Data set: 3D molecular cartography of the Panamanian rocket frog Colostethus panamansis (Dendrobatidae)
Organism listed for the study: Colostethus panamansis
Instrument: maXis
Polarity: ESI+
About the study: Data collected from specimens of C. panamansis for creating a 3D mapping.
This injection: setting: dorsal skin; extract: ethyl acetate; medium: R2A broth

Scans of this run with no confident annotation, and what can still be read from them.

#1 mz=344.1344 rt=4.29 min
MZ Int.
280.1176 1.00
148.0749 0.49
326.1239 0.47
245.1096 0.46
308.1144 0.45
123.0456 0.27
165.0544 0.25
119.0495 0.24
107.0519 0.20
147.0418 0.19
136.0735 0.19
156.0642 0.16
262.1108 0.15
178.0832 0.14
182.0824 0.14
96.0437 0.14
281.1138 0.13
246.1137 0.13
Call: Likely formula C15H21NO8 ([M+H]+, ion C15H22NO8+). (p = 0.81).
Peaks: 326.1239: C15H20NO7+ (loss of H2O) | 308.1144: C15H18NO6+ (loss of 2 H2O) | 280.1176: C14H18NO5+ (loss of CH2O2 + H2O) | 182.0824: C9H12NO3+ (loss of C6H10O5) | 165.0544: C9H9O3+ (loss of C6H13NO5) | 156.0642: C7H10NO3+ (loss of C8H12O5) | 148.0749: C9H10NO+ (loss of C6H12O7) | 123.0456: C7H7O2+ | 119.0495: C8H7O+ | 96.0437: C5H6NO+

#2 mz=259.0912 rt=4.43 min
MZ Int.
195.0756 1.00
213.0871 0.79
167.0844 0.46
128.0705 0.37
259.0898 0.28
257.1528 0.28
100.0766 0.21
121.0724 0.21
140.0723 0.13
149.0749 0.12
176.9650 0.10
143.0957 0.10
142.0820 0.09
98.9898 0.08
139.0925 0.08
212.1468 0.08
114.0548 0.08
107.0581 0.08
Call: Tentative composition C10H15N2O6+. This scan alone may not settle the call. (p = 0.76).
Peaks: 259.0898: C10H15N2O6+ (precursor) | 213.0871: C9H13N2O4+ (loss of CH2O2) | 195.0756: C9H11N2O3+ (loss of CH2O2 + H2O) | 140.0723: C7H10NO2+ (loss of C3H5NO4) | 128.0705: C6H10NO2+ (loss of C4H5NO4) | 114.0548: C5H8NO2+ (loss of C5H7NO4) | 100.0766: C5H10NO+ (loss of C5H5NO5)

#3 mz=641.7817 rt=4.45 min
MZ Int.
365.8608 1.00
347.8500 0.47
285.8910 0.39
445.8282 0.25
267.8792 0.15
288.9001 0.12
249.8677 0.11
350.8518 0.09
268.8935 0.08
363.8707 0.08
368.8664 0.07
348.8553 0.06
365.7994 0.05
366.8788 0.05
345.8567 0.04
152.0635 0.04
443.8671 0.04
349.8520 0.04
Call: Likely inorganic or metal-containing ion. (p = 0.80)

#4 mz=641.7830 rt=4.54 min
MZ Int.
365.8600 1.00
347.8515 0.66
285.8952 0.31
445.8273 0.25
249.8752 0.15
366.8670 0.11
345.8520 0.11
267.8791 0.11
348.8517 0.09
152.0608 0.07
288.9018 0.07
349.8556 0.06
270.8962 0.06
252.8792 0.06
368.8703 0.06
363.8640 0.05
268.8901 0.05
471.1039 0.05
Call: Likely inorganic or metal-containing ion. (p = 0.80)

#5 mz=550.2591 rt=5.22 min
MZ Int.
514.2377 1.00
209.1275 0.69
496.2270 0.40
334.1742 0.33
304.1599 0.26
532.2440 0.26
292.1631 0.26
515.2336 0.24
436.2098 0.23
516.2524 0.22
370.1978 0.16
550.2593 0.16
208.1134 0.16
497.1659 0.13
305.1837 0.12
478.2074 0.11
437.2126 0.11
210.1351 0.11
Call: Precursor loses H2O to 532.2440, 2 H2O to 514.2377, 3 H2O to 496.2270, C6H12O6 to 370.1978. Formula: undetermined. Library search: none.

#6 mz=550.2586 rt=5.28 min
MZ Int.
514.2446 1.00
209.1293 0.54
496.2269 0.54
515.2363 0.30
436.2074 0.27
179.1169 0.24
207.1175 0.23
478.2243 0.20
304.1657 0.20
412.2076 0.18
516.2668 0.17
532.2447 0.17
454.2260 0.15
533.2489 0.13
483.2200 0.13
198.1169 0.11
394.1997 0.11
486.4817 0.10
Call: Precursor loses H2O to 532.2447, H2S to 516.2668, 3 H2O to 496.2269. Formula: undetermined. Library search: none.

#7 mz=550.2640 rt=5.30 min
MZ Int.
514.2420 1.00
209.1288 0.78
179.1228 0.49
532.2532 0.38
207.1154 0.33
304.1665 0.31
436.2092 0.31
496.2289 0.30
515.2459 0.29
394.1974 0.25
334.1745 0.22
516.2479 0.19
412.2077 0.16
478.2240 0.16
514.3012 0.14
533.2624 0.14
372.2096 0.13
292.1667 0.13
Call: Precursor loses H2O to 532.2532, 2 H2O to 514.2420, 3 H2O to 496.2289. Formula: undetermined. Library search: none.

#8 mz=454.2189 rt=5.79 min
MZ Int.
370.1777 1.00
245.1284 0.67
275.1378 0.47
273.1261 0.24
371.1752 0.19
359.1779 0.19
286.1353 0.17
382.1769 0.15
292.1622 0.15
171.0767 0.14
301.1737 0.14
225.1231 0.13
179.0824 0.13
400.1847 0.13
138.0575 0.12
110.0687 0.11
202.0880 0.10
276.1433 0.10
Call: Precursor loses 3 H2O to 400.1847, C6H10O5 to 292.1622. Ranked ion formulas (unconfirmed): C21H32N3O8+ (92% of fragment height). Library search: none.

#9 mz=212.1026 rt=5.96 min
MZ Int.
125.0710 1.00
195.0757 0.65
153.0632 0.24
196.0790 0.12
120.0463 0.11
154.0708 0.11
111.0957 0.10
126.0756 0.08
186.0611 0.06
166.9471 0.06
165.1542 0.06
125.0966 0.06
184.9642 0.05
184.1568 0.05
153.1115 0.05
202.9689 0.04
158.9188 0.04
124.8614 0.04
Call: Likely formula C9H13N3O3 ([M+H]+, ion C9H14N3O3+). This scan alone may not settle the call. (p = 0.71).
Peaks: 195.0757: C9H11N2O3+ (loss of NH3) | 125.0966: C8H13O+ (loss of CHN3O2) | 125.0710: C6H9N2O+ (loss of C3H5NO2) | 120.0463: C7H6NO+ (loss of C2H8N2O2)

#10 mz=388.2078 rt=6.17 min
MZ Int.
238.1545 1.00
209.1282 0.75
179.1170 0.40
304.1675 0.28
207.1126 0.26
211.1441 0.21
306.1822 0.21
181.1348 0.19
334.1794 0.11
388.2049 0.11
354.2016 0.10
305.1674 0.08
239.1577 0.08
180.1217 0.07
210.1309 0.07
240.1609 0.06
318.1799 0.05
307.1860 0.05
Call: Ranked ion formulas (unconfirmed): C17H30N3O7+ (94% of fragment height). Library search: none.

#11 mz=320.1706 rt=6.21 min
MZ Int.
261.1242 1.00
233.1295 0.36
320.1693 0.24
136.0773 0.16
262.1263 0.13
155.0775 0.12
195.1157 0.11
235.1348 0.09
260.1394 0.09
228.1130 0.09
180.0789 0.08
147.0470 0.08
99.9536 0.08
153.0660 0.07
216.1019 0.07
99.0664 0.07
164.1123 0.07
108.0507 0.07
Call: Tentatively N=C(N)NCCCC1NC(=O)C(Cc2ccc(O)cc2)NC1=O or a related isomer (C15H21N5O3, [M+H]+). This scan alone may not settle the call. (p = 0.62).
Chance of each structure for C15H21N5O3 [M+H]+: N=C(N)NCCCC1NC(=O)C(Cc2ccc(O)cc2)NC1=O (0.62) | something else (0.38)
Peaks: 320.1693: C15H22N5O3+ (precursor) | 261.1242: C14H17N2O3+ (loss of CH5N3) | 260.1394: C14H18N3O2+ (loss of CH4N2O) | 233.1295: C13H17N2O2+ (loss of C2H5N3O) | 228.1130: C13H14N3O+ (loss of C2H8N2O2) | 216.1019: C13H14NO2+ (loss of C2H8N4O) | 153.0660: C7H9N2O2+ (loss of C8H13N3O) | 136.0773: C8H10NO+ (loss of C7H12N4O2)

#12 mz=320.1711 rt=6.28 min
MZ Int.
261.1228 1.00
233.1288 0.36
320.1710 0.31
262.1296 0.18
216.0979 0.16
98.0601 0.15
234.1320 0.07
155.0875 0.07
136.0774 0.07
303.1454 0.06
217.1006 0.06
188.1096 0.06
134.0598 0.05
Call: Tentatively N=C(N)NCCCC1NC(=O)C(Cc2ccc(O)cc2)NC1=O or a related isomer (C15H21N5O3, [M+H]+). (p = 0.65).
Chance of each structure for C15H21N5O3 [M+H]+: N=C(N)NCCCC1NC(=O)C(Cc2ccc(O)cc2)NC1=O (0.65) | something else (0.35)
Peaks: 320.1710: C15H22N5O3+ (precursor) | 303.1454: C15H19N4O3+ (loss of NH3) | 262.1296: C12H16N5O2+ (loss of C3H6O) | 261.1228: C14H17N2O3+ (loss of CH5N3) | 233.1288: C13H17N2O2+ (loss of C2H5N3O) | 136.0774: C8H10NO+ (loss of C7H12N4O2) | 134.0598: C8H8NO+ (loss of C7H14N4O2) | 98.0601: C5H8NO+

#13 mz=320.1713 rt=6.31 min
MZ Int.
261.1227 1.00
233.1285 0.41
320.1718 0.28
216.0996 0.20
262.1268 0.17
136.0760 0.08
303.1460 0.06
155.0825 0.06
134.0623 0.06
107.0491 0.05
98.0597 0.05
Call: Tentatively N=C(N)NCCCC1NC(=O)C(Cc2ccc(O)cc2)NC1=O or a related isomer (C15H21N5O3, [M+H]+). (p = 0.66).
Chance of each structure for C15H21N5O3 [M+H]+: N=C(N)NCCCC1NC(=O)C(Cc2ccc(O)cc2)NC1=O (0.66) | something else (0.34)
Peaks: 320.1718: C15H22N5O3+ (precursor) | 303.1460: C15H19N4O3+ (loss of NH3) | 261.1227: C14H17N2O3+ (loss of CH5N3) | 233.1285: C13H17N2O2+ (loss of C2H5N3O) | 155.0825: C7H11N2O2+ (loss of C8H11N3O) | 136.0760: C8H10NO+ (loss of C7H12N4O2) | 107.0491: C7H7O+ | 98.0597: C5H8NO+

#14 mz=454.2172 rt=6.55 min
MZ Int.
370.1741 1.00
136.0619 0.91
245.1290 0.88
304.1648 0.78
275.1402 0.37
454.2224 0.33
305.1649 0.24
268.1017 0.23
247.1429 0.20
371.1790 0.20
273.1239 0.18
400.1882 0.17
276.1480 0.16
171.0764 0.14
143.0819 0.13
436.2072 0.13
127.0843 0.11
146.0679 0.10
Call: Precursor loses H2O to 436.2072, 3 H2O to 400.1882. Ranked ion formulas (unconfirmed): C25H32N3O3S+ (97% of fragment height); C21H32N3O8+ (97% of fragment height). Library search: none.

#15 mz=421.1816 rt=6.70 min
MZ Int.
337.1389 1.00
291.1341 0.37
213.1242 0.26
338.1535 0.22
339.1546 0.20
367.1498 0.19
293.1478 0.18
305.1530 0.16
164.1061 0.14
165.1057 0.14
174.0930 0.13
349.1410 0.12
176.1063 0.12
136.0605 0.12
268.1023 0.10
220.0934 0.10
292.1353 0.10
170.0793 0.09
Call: Precursor loses 3 H2O to 367.1498. Ranked ion formulas (unconfirmed): C17H29N2O10+ (92% of fragment height); C21H29N2O5S+ (100% of fragment height). The first would be C17H28N2O10 as [M+H]+. Under C17H29N2O10+: main product ions: 367.1498 C17H23N2O7+, 349.1410 C17H21N2O6+, 339.1546 C16H23N2O6+, 337.1389 C16H21N2O6+, 305.1530 C16H21N2O4+, 293.1478 C15H21N2O4+, 291.1341 C15H19N2O4+, 268.1023 C9H18NO8+, 213.1242 C10H17N2O3+, 176.1063 C11H14NO+, 174.0930 C11H12NO+, 170.0793 C8H12NO3+, 164.1061 C10H14NO+, 136.0605 C4H10NO4+. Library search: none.
